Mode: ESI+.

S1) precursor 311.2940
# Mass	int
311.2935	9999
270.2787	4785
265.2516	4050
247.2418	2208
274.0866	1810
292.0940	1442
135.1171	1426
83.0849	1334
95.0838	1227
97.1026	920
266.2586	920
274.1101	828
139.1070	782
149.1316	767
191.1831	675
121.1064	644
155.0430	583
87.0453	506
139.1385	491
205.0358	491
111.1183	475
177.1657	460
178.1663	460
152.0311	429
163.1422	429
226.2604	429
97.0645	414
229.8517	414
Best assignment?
Composition C20H39O2+; not identified further. A better scan would help confirm this. Observed at 10.4 min.

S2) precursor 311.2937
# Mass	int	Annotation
311.2928	9999	C20H39O2+ (precursor)
265.2506	6240	C18H33O+ loss of C2H6O
247.2428	3217	C18H31+ loss of C2H8O2
165.1632	1954	C12H21+ loss of C8H18O2
111.1141	1871
270.2768	1723
274.0945	1313
121.1028	1149
163.1475	903	C12H19+ loss of C8H20O2
125.1311	887	C9H17+ loss of C11H22O2
269.2494	887
271.2852	854
185.1485	821
266.2522	723
97.0972	624
155.1423	624	C10H19O+ loss of C10H20O
292.1044	624
248.2446	591
112.1243	558
137.1360	542
83.0856	525	C6H11+
84.0914	525
295.3703	509
97.0651	493	C6H9O+
126.1340	476
115.0783	460
135.1203	460
153.0964	460
Identity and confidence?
Ion C20H39O2+, likely [M+H]+ of C20H38O2; structure open. Likely class: Fatty Acyls. (p = 0.79). Observed at 10.4 min.

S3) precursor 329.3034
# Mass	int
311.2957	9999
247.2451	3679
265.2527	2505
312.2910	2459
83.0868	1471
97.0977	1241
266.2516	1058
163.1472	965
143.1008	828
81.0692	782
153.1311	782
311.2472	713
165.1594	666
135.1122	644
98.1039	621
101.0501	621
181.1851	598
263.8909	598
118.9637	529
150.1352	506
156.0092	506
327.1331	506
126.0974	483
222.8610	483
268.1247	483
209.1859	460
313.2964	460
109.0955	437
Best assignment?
Composition C20H41O3+; not identified further. A better scan would help confirm this. Observed at 10.4 min.

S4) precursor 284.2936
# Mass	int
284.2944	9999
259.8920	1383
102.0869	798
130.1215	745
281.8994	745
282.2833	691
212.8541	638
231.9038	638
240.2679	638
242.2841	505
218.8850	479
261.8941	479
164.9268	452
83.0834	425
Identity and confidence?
Best ion formula, uncertain: C18H38NO+. Observed at 10.4 min.

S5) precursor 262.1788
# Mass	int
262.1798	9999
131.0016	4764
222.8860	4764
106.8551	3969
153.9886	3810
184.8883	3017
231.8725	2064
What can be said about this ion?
Best ion formula, uncertain: C16H24NO2+. A better scan would help confirm this. Observed at 10.5 min.

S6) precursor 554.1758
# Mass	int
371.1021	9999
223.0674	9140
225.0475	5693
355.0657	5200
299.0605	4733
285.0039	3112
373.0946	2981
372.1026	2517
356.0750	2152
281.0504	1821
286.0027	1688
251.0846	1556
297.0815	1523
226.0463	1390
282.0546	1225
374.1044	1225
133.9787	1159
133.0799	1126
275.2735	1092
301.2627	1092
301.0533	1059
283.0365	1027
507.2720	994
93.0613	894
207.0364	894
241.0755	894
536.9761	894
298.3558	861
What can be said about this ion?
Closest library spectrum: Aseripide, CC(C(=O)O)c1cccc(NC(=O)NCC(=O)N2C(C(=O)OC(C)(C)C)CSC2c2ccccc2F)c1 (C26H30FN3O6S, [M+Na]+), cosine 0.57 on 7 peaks; too weak to name it. Observed at 10.5 min.

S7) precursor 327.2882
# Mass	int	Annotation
299.2556	9999	C18H35O3+ loss of C2H4
281.2411	3955
141.1260	3274	C9H17O+ loss of C11H22O2
97.1008	2409	C7H13+
327.2916	2046	C20H39O3+ (precursor)
245.2245	1864	C18H29+ loss of C2H10O3
99.0811	1682	C6H11O+
123.1178	1682
253.2522	1682	C17H33O+ loss of C3H6O2
171.1741	1545	C11H23O+ loss of C9H16O2
249.1201	1455
284.9056	1363
111.1176	1318	C8H15+
175.1452	1273
179.1423	1273	C12H19O+ loss of C8H20O2
177.1621	1136	C13H21+ loss of C7H18O3
155.1066	1091	C9H15O2+ loss of C11H24O
151.1513	1045
210.8834	1045
212.8811	1045
263.2390	1045
121.1009	1000	C9H13+
282.2459	1000
325.3128	1000
228.8906	954
264.2366	954
290.0436	954
305.8121	954
Best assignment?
Best ion formula, uncertain: C20H39O3+. (p = 0.83). Observed at 10.6 min.
Possible structures for C20H38O3 [M+H]+ (probability): ethyl 8-(3-octyloxiran-2-yl)octanoate, CCCCCCCCC1OC1CCCCCCCC(=O)OCC: 0.08 | ethyl 10-oxooctadecanoate, CCCCCCCCC(=O)CCCCCCCCC(=O)OCC: 0.04 | other: 0.88

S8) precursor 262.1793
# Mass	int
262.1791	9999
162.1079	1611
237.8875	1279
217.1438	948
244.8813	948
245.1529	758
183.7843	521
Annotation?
Best ion formula, uncertain: C16H24NO2+. A better scan would help confirm this. Observed at 10.7 min.

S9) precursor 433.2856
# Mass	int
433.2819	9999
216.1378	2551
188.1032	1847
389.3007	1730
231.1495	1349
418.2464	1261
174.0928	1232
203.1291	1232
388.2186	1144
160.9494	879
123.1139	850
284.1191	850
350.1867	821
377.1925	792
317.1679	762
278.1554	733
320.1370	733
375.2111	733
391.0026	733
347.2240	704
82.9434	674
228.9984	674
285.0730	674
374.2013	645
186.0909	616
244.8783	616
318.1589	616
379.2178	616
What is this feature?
Likely CCOc1ccc2c(c1)C(C)=CC(C)(C)N2c1cc(OCC)cc2c1NC(C)(C)C=C2C (C28H36N2O2, [M+H]+). Observed at 10.9 min.

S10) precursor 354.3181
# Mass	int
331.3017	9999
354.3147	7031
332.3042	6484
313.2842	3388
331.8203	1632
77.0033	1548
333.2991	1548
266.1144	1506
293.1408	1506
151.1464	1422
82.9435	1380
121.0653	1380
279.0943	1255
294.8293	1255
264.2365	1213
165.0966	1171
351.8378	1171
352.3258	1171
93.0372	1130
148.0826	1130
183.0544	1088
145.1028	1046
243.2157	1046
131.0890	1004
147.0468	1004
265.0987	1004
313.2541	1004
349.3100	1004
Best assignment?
No annotation. Observed at 11.0 min.

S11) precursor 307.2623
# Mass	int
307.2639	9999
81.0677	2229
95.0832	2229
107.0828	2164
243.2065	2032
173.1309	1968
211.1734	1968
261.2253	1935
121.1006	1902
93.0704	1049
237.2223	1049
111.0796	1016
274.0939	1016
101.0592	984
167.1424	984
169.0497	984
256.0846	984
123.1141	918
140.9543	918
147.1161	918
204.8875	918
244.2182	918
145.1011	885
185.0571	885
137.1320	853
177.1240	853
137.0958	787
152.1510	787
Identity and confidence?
Composition C20H35O2+; not identified further. Much of the strong signal is not assigned to this ion. Observed at 11.2 min.

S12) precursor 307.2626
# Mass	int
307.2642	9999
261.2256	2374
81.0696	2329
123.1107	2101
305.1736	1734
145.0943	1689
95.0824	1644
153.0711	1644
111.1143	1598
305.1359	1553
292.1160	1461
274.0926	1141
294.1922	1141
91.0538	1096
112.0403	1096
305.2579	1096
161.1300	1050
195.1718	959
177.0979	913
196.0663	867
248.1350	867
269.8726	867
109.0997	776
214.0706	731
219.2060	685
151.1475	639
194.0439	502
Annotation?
Best ion formula, uncertain: C20H35O2+. Observed at 11.2 min.

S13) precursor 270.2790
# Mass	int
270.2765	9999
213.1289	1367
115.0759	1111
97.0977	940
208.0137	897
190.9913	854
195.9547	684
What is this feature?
Best ion formula, uncertain: C17H36NO+. Observed at 11.4 min.

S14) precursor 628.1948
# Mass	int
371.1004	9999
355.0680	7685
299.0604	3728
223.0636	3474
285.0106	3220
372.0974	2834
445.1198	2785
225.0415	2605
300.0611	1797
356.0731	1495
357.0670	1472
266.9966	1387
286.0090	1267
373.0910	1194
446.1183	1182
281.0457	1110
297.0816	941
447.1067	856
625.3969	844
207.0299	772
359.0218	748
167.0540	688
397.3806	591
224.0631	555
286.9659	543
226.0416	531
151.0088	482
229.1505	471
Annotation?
Likely siloxane background ion. (p = 0.95). Observed at 11.4 min.

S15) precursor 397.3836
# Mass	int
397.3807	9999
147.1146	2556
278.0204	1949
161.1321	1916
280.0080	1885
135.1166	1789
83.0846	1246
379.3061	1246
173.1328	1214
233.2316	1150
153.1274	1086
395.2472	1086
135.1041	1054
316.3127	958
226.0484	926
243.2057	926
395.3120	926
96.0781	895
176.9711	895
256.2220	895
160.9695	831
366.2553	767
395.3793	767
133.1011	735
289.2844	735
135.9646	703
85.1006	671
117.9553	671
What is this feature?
Composition C29H49+; not identified further. A better scan would help confirm this. Observed at 11.4 min.

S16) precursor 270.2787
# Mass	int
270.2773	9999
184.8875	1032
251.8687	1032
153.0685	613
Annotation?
Best ion formula, uncertain: C17H36NO+. Observed at 11.4 min.

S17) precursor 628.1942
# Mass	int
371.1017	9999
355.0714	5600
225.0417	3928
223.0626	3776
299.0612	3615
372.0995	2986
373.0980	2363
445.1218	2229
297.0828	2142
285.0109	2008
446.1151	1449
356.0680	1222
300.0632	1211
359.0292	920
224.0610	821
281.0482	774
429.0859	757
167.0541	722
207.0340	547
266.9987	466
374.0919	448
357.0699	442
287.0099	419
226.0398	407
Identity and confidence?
Likely siloxane background ion. (p = 0.95). Observed at 11.4 min.

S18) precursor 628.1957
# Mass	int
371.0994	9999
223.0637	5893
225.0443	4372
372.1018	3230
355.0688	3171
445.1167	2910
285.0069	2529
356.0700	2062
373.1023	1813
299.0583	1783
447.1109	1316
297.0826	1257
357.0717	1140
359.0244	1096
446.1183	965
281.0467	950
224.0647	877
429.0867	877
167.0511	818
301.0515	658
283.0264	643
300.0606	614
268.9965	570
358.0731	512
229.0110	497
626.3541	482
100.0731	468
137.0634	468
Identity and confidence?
Likely siloxane background ion. A better scan would help confirm this. (p = 0.93). Observed at 11.4 min.

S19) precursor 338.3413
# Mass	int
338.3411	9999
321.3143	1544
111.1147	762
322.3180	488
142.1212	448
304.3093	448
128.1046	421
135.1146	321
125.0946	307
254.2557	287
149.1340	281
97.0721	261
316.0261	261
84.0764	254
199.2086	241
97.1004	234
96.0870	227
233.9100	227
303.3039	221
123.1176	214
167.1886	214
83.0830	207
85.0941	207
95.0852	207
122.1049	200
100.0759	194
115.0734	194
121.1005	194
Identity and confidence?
Ion C22H44NO+, likely [M+H]+ of C22H43NO; structure open. Observed at 11.5 min.

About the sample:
Mass spectrometer: maXis
Run type: pooled QC
Data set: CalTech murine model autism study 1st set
